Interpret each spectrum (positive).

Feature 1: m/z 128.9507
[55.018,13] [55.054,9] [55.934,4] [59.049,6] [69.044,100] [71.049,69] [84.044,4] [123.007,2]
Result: Tentative composition C2H3Cl2O2+. The call may need more than this one scan. Much of the strong signal is not assigned to this ion. RT = 610 s

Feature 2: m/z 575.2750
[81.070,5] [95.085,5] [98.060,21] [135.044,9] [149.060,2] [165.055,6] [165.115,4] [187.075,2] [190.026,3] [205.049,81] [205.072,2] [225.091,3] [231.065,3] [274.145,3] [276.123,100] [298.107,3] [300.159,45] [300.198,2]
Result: Tentative composition C33H39N2O7+. (p = 0.51). RT = 599 s.
Peaks: 300.159: C18H22NO3+; 276.123: C15H18NO4+; 205.049: C11H9O4+; 165.055: C9H9O3+; 135.044: C8H7O2+; 98.060: C5H8NO+; 95.085: C7H11+; 81.070: C6H9+

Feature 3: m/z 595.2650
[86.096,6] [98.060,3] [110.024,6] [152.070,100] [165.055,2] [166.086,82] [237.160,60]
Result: Fragments with one fitting formula: 166.086 C9H12NO2+, 152.070 C8H10NO2+, 110.024 C5H4NO2+, 86.096 C5H12N+. Ranked ion formulas (unconfirmed): C32H39N2O9+ (100% of fragment height). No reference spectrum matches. RT = 602 s

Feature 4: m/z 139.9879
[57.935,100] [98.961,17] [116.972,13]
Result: Reads as inorganic or metal-containing ion. (p = 0.80). RT = 603 s

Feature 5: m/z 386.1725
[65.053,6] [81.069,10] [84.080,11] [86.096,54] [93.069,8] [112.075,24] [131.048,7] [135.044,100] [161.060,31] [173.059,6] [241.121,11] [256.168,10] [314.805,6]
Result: Likely formula C20H29NO4 ([M+K]+, ion C20H29KNO4+). Class: Benzodioxoles. Another ion of the same compound would help confirm this. (p = 0.86). RT = 608 s.
Peaks: 241.121: C16H17O2+; 173.059: C11H9O2+; 161.060: C10H9O2+; 135.044: C8H7O2+; 131.048: C9H7O+; 112.075: C6H10NO+; 93.069: C7H9+; 86.096: C5H12N+; 84.080: C5H10N+; 81.069: C6H9+

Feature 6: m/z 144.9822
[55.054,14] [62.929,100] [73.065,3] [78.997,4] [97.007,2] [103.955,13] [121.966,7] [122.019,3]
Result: Reads as inorganic or metal-containing ion. (p = 0.80). RT = 596 s

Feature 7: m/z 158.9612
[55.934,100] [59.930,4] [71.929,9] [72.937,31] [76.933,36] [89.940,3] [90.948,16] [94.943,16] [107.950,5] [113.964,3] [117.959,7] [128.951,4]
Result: Reads as inorganic or metal-containing ion. (p = 0.80). RT = 604 s

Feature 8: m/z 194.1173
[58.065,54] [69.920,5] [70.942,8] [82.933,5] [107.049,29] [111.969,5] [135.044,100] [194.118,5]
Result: Tentatively (4-carboxyphenyl)methyl-trimethylazanium, C[N+](C)(C)Cc1ccc(C(=O)O)cc1 or a related isomer (C11H16NO2, [M]+). (p = 0.52). RT = 601 s.
Peaks: 194.118: C11H16NO2+ (precursor); 135.044: C8H7O2+ loss of C3H9N; 107.049: C7H7O+ loss of C4H9NO; 58.065: C3H8N+
Structure candidates for C11H16NO2 [M]+, most likely first: (4-carboxyphenyl)methyl-trimethylazanium, C[N+](C)(C)Cc1ccc(C(=O)O)cc1, p=48%; (3-carboxyphenyl)methyl-trimethylazanium, C[N+](C)(C)Cc1cccc(C(=O)O)c1, p=6%; something else, p=46%

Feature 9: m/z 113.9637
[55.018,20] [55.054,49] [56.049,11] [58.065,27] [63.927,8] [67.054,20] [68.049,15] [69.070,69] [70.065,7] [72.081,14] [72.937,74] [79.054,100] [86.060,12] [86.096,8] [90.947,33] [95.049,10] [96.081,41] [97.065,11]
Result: No confident formula. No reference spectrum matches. RT = 618 s

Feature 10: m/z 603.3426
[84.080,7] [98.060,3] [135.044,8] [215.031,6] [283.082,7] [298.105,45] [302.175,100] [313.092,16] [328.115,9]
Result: Likely formula C18H23NO3 ([2M+H]+, ion C36H47N2O6+). Another ion of the same compound would help confirm this. (p = 0.78). RT = 601 s.
Peaks: 302.175: C18H24NO3+; 135.044: C8H7O2+; 84.080: C5H10N+

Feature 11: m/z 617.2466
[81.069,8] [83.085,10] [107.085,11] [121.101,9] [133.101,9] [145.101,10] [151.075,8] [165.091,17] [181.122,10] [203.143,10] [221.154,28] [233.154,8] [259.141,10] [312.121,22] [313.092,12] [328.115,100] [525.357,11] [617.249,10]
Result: Fragments with one fitting formula: 151.075 C9H11O2+, 145.101 C11H13+, 133.101 C10H13+, 121.101 C9H13+, 107.085 C8H11+, 83.085 C6H11+, 81.069 C6H9+. Ranked ion formulas (unconfirmed): C32H38N2NaO9+ (95% of fragment height). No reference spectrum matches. RT = 601 s

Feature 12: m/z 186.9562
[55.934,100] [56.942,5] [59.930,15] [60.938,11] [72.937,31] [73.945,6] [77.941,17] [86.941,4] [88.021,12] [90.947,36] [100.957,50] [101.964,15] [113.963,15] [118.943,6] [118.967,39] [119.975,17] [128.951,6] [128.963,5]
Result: Reads as inorganic or metal-containing ion. (p = 0.80). RT = 623 s

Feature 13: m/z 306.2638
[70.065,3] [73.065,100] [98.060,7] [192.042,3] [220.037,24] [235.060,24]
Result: Fragments with one fitting formula: 98.060 C5H8NO+, 73.065 C4H9O+. Ranked ion formulas (unconfirmed): C16H36NO4+ (53% of fragment height). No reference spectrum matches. RT = 593 s

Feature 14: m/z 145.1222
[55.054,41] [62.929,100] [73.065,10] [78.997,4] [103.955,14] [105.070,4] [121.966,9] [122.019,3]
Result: Ion formula C8H17O2+; adduct and structure open. Much of the strong signal is not assigned to this ion. RT = 595 s

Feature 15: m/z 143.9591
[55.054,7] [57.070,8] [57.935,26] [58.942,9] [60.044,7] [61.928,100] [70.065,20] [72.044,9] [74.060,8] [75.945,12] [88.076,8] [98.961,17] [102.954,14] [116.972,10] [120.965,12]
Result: Reads as inorganic or metal-containing ion. (p = 0.80). RT = 620 s

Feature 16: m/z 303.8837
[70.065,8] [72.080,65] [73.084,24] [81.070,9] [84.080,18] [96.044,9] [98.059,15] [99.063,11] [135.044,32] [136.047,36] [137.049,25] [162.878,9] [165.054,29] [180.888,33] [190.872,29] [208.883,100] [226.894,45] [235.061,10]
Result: Reads as inorganic or metal-containing ion. This scan alone may not settle the call. (p = 0.78). RT = 613 s

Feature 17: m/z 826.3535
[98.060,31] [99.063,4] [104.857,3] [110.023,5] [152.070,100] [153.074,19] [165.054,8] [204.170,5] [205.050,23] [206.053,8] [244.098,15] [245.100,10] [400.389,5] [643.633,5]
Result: Fragments with one fitting formula: 152.070 C8H10NO2+, 98.060 C5H8NO+. No confident formula. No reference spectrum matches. RT = 600 s

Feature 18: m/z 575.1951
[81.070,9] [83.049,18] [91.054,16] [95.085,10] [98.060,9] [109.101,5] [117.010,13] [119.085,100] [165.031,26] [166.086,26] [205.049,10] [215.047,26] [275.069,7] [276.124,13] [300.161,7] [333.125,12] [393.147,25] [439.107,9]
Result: Fragments with one fitting formula: 166.086 C9H12NO2+, 119.085 C9H11+, 109.101 C8H13+, 98.060 C5H8NO+, 95.085 C7H11+, 91.054 C7H7+, 83.049 C5H7O+, 81.070 C6H9+. Possible markers: 91.054 (benzyl or tropylium). No confident formula. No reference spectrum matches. RT = 622 s

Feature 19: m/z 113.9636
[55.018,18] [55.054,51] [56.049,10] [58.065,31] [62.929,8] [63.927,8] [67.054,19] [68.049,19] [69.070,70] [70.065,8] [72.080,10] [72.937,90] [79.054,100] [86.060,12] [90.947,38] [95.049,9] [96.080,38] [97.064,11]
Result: No confident formula. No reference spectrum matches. RT = 597 s

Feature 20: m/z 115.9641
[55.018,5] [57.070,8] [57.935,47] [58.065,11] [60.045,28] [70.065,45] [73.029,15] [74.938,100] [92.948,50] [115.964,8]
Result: Likely nickel adduct ion: NiC2H4NO+. (p = 0.86). RT = 593 s

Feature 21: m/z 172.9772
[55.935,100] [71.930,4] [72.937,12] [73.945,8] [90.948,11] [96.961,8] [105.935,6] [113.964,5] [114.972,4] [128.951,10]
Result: Reads as inorganic or metal-containing ion. (p = 0.80). RT = 599 s

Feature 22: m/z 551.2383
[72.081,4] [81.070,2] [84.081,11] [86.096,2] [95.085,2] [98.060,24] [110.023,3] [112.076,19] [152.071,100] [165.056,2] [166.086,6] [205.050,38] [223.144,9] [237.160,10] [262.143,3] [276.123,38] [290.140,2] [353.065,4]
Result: Likely formula C30H34N2O8 ([M+H]+, ion C30H35N2O8+). (p = 0.89). RT = 607 s.
Peaks: 276.123: C15H18NO4+; 237.160: C13H21N2O2+; 223.144: C12H19N2O2+; 205.050: C11H9O4+; 166.086: C9H12NO2+; 152.071: C8H10NO2+; 112.076: C6H10NO+; 98.060: C5H8NO+; 84.081: C5H10N+
Structure candidates for C30H34N2O8 [M+H]+, most likely first: COc1cc2c(cc1C1C(C(=O)N3CCCC3)C(c3cc4c(cc3OC)OCO4)C1C(=O)N1CCCC1)OCO2, p=24%; COc1cc(C2C(C(=O)N3CCCC3)C(C(=O)N3CCCC3)C2c2cc(OC)c3c(c2)OCO3)cc2c1OCO2 (in silico), p=5%; COc1cc(C2C(C(=O)N3CCCC3)C(c3cc(OC)c4c(c3)OCO4)C2C(=O)N2CCCC2)cc2c1OCO2 (in silico), p=4%; something else, p=67%

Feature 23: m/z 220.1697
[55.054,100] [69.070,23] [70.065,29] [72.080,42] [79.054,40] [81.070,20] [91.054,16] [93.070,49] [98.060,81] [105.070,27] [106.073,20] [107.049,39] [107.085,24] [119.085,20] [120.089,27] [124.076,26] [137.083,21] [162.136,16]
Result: A weak lead: FA 10:3 amide of pyrrolidine, C14H21NO, [M+H]+. (p = 0.59). RT = 610 s.
Peaks: 137.083: C8H11NO+•; 124.076: C7H10NO+ loss of C7H12; 119.085: C9H11+; 107.085: C8H11+; 107.049: C7H7O+; 105.070: C8H9+; 98.060: C5H8NO+; 93.070: C7H9+; 91.054: C7H7+; 81.070: C6H9+; 79.054: C6H7+; 72.080: C4H10N+; 70.065: C4H8N+; 69.070: C5H9+; 55.054: C4H7+

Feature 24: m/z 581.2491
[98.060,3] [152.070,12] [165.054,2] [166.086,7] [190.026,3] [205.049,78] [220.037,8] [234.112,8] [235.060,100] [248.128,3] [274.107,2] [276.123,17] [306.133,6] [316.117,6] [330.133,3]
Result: Tentatively COc1cc2c(cc1C1C(C(=O)N3CCCC3)C(c3cc4c(c(OC)c3OC)OCO4)C1C(=O)N1CCCC1)OCO2 or a related isomer (C31H36N2O9, [M+H]+). (p = 0.51). RT = 596 s.
Peaks: 316.117: C17H18NO5+; 306.133: C16H20NO5+; 276.123: C15H18NO4+; 235.060: C12H11O5+; 234.112: C13H16NO3+; 205.049: C11H9O4+; 166.086: C9H12NO2+; 152.070: C8H10NO2+
Structure candidates for C31H36N2O9 [M+H]+, most likely first: COc1cc2c(cc1C1C(C(=O)N3CCCC3)C(c3cc4c(c(OC)c3OC)OCO4)C1C(=O)N1CCCC1)OCO2, p=46%; something else, p=54%

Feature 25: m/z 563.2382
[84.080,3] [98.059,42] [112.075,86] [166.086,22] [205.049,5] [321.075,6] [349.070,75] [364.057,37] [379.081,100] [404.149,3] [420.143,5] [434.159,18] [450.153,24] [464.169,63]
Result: Likely formula C31H34N2O8 ([M+H]+, ion C31H35N2O8+). (p = 0.71). RT = 597 s.
Peaks: 464.169: C26H26NO7+ loss of C5H9NO; 450.153: C25H24NO7+; 434.159: C25H24NO6+; 420.143: C24H22NO6+; 379.081: C21H15O7+; 364.057: C20H12O7+•; 349.070: C20H13O6+; 321.075: C19H13O5+; 205.049: C11H9O4+; 166.086: C9H12NO2+; 112.075: C6H10NO+; 98.059: C5H8NO+

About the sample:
Organism or sample type: Piper
Acquired on: Orbitrap ID-X
Preparation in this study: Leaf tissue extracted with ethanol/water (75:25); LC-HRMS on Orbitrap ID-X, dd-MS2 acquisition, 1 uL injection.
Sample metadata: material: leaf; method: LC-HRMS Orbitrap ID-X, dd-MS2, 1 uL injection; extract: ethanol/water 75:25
Study: Piper Plants LC-HRMS Screening
